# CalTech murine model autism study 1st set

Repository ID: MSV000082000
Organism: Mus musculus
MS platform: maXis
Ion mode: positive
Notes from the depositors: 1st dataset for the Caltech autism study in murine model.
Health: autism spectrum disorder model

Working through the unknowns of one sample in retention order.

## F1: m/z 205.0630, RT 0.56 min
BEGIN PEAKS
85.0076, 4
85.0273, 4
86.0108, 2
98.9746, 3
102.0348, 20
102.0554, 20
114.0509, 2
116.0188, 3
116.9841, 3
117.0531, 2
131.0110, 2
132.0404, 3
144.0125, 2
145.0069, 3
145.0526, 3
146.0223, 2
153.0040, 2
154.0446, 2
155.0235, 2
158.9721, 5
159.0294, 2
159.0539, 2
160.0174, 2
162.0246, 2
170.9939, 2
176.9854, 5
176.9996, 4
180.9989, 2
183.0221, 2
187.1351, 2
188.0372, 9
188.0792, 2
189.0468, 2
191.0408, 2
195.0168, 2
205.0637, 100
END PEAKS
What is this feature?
Composition C7H13N2O3S+; not identified further. A better scan would help confirm this.

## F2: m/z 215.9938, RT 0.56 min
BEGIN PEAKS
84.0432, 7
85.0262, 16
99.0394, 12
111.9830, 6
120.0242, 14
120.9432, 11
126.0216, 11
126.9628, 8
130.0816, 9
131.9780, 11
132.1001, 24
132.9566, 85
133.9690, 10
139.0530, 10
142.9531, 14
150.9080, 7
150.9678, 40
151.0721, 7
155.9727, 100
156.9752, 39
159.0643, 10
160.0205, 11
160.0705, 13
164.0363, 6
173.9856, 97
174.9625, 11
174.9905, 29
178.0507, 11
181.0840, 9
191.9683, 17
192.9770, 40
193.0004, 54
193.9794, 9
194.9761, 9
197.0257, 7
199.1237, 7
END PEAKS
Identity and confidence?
Likely inorganic or metal-containing ion. A better scan would help confirm this.

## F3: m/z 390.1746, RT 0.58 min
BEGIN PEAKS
119.0488, 5 C8H7O+
123.0418, 6
136.0743, 24 C8H10NO+
147.0425, 7 C9H7O2+
165.0532, 38 C9H9O3+
166.0573, 5
182.0799, 100 C9H12NO3+
183.0821, 6
184.0558, 3
184.0854, 4
332.1186, 3
361.0588, 2
END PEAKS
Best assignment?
Best ion formula, uncertain: C17H28NO9+.

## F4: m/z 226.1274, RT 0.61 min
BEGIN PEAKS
85.0272, 42 C4H5O2+ loss of C4H15NO4
86.0324, 2
87.0443, 2
91.0380, 10 C3H7O3+ loss of C5H13NO3
97.0257, 10
112.9898, 3
124.0326, 3
127.0395, 13
128.0399, 2
132.0202, 3
132.0961, 3
145.0488, 65 C6H9O4+ loss of C2H11NO2
146.0199, 4
146.0511, 8
149.0157, 3
151.1486, 2
151.9989, 2
153.0294, 3
160.0223, 3
161.0295, 3
163.0586, 100 C6H11O5+ loss of C2H9NO
164.0614, 4
166.0860, 7
180.0874, 20
181.0921, 5
182.0304, 3
182.9954, 2
185.0583, 2
191.0416, 5
200.0463, 3
205.0527, 8
206.0709, 3
209.1002, 26 C8H17O6+ loss of NH3
210.1937, 3
214.0604, 9
226.1253, 31 C8H20NO6+ (precursor)
END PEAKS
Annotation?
Best ion formula, uncertain: C8H20NO6+. A better scan would help confirm this.
Structure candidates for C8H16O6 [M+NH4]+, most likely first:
36% Eleutheroside C, CCOC1OC(CO)C(O)C(O)C1O
4% Ethyl alpha-fructofuranoside, CCOC1(CO)OC(CO)C(O)C1O
60% something else

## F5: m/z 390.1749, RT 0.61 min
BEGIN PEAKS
119.0478, 7 C8H7O+
121.0637, 5 C8H9O+
123.0459, 11
130.0554, 4
136.0738, 38 C8H10NO+
137.0731, 4
145.0478, 3
147.0432, 3
153.0393, 5 C4H9O6+
158.0090, 3
165.0550, 44 C12H7N+•
166.0585, 16
166.0854, 10 C9H12NO2+
170.9899, 6
175.0155, 3
176.0897, 3
182.0798, 100 C9H12NO3+
183.0817, 10
184.0570, 5
199.9466, 3
207.0141, 3
215.0255, 3
231.0820, 6
234.9862, 4
268.0963, 5
280.0972, 3
285.0553, 3
299.0598, 3
305.9774, 3
328.0312, 3
333.1318, 4
335.1984, 3
343.0413, 5
347.0357, 8
358.0610, 3
361.0624, 4
END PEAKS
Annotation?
Best ion formula, uncertain: C17H28NO9+.

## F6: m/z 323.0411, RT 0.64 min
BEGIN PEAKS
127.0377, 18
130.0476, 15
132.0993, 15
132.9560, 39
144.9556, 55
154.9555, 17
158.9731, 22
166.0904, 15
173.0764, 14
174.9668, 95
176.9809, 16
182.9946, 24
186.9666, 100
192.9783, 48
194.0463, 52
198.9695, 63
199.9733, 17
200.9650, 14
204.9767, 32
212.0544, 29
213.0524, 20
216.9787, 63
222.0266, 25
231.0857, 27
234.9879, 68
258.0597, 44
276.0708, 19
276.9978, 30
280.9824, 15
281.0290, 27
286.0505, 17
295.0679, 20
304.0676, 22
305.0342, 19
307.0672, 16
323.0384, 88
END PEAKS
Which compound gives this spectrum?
Precursor loses C2H2O to 281.0290, C2H6O to 276.9978.

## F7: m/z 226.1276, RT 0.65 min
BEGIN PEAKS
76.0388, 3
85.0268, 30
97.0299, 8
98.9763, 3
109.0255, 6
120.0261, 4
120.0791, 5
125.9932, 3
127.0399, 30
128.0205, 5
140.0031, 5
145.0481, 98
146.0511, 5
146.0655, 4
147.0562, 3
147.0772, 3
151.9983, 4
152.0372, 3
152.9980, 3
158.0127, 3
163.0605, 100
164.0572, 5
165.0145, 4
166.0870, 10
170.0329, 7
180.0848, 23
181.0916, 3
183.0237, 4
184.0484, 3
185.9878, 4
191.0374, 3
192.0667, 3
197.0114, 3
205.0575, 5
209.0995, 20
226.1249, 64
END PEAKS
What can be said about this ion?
Precursor loses NH3 to 209.0995, C2H6O to 180.0848.

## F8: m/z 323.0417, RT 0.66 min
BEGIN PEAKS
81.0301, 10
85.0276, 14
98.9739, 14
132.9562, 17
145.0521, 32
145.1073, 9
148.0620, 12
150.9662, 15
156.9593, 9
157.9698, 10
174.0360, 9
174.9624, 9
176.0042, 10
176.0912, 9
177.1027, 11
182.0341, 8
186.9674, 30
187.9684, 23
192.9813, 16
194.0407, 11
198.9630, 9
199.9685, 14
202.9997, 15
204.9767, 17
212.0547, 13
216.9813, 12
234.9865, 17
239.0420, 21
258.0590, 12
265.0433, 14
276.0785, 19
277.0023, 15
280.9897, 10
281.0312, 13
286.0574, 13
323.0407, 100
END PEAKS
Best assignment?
Precursor loses C2H2O to 281.0312. Fragments with one fitting formula: 85.0276 C4H5O2+.

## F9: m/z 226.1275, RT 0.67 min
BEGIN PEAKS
85.0276, 43 C4H5O2+ loss of C4H15NO4
85.0451, 6
97.0262, 5
100.0456, 3
109.0282, 3
115.0367, 5
120.0109, 3
120.0843, 3
127.0393, 18 C6H7O3+ loss of C2H13NO3
128.9842, 3
132.0251, 4
134.9983, 3
140.9884, 5
144.0661, 3
145.0480, 100 C6H9O4+ loss of C2H11NO2
145.0845, 3
146.0542, 7
160.9059, 3
162.0042, 3
163.0572, 60
164.0620, 9
165.0681, 4
166.0837, 9
170.0365, 3
177.0046, 5
180.0575, 4
180.0856, 34 C6H14NO5+ loss of C2H6O
181.0807, 3
182.9951, 4
185.0530, 4
190.0796, 4
209.1017, 22 C8H17O6+ loss of NH3
210.0992, 6
214.0577, 3
219.0171, 5
226.1262, 66 C8H20NO6+ (precursor)
END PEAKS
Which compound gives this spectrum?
Best ion formula, uncertain: C8H20NO6+. A better scan would help confirm this.

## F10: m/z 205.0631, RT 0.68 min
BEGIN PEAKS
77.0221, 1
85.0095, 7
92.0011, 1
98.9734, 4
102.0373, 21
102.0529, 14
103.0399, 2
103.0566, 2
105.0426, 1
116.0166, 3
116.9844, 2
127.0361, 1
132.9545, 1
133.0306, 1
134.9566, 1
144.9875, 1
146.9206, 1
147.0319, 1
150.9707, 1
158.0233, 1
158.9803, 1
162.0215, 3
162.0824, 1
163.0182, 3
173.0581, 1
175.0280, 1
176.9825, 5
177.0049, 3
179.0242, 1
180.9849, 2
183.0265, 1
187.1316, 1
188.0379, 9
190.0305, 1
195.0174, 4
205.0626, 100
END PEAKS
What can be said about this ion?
Composition C7H13N2O3S+; not identified further. A better scan would help confirm this.

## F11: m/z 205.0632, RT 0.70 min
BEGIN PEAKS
76.0205, 1 C2H6NS+ loss of C5H7NO3
85.0098, 9 C4H5S+ loss of C3H8N2O3
85.0267, 2
98.9726, 7
101.9898, 1
102.0357, 26 C4H8NS+ loss of C3H5NO3
102.0535, 14 C4H8NO2+ loss of C3H5NOS
103.0585, 2
114.0561, 1
114.9834, 1
116.0175, 4
116.0545, 1
116.9801, 2
117.0173, 1
121.0955, 1
144.0106, 1 C5H6NO2S+ loss of C2H7NO
144.9539, 1
145.0214, 1
150.9685, 2
158.0117, 1
158.9731, 1
158.9955, 2
159.0607, 1
162.0257, 1
162.9876, 1
172.0310, 1
176.9829, 3
177.0066, 2
180.9988, 2
181.0273, 1
183.0402, 1
186.9648, 1
187.1169, 1
188.0416, 5
195.0138, 2
205.0627, 100 C7H13N2O3S+ (precursor)
END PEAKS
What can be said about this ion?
C7H13N2O3S+; most likely C7H12N2O3S as [M+H]+. No structure assigned. A better scan would help confirm this.
Structure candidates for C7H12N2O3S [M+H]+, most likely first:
27% 2-[(2-methyl-1,3-thiazolidine-4-carbonyl)amino]acetic acid, CC1NC(C(=O)NCC(=O)O)CS1
73% something else

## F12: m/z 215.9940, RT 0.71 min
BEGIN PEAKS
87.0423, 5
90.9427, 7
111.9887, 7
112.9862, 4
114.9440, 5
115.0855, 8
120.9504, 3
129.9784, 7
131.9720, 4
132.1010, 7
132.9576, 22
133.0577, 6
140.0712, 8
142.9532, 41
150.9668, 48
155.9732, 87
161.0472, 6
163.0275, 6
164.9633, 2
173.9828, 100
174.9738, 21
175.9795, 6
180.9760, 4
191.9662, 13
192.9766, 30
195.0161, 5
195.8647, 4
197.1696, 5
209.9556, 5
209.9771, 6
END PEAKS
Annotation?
Likely inorganic or metal-containing ion.

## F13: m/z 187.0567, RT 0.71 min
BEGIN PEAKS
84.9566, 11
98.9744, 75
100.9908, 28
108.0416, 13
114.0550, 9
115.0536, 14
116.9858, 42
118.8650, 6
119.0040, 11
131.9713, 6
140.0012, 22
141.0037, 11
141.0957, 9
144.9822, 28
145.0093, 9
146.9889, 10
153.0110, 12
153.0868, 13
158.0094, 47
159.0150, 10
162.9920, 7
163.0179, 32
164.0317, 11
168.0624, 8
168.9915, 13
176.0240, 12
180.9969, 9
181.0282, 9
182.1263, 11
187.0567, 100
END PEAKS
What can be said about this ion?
Precursor loses C3H6 to 145.0093. Fragments with one fitting formula: 115.0536 C9H7+.

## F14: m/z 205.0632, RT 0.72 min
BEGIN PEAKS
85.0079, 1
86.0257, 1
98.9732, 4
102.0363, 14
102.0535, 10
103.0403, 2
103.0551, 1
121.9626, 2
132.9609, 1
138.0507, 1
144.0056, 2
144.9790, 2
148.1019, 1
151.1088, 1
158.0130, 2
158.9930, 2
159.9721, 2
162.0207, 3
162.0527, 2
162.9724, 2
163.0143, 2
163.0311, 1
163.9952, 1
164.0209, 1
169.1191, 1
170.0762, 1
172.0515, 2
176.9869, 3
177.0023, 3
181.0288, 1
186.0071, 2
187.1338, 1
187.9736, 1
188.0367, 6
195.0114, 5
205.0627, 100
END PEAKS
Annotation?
C7H13N2O3S+; most likely C7H12N2O3S as [M+H]+. No structure assigned.

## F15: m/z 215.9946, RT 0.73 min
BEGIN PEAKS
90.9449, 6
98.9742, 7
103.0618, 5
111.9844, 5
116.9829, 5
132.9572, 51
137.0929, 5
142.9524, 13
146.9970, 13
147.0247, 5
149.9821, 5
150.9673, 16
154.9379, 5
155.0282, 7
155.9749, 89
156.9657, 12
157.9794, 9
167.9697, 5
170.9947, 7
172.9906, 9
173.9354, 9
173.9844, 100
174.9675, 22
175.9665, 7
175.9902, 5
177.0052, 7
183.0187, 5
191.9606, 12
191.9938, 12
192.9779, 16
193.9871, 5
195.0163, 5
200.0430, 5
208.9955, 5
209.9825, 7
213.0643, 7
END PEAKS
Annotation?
Likely inorganic or metal-containing ion. A better scan would help confirm this.

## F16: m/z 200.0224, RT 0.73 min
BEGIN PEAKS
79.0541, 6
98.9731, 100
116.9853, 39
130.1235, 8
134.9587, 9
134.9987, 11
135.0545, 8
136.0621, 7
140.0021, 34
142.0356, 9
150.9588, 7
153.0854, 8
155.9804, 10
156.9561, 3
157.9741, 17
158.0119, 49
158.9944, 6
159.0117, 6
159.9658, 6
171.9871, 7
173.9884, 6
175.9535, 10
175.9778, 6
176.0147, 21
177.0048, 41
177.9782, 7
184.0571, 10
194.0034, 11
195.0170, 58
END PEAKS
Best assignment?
Likely calcium adduct ion: CaC6H10NO4+.
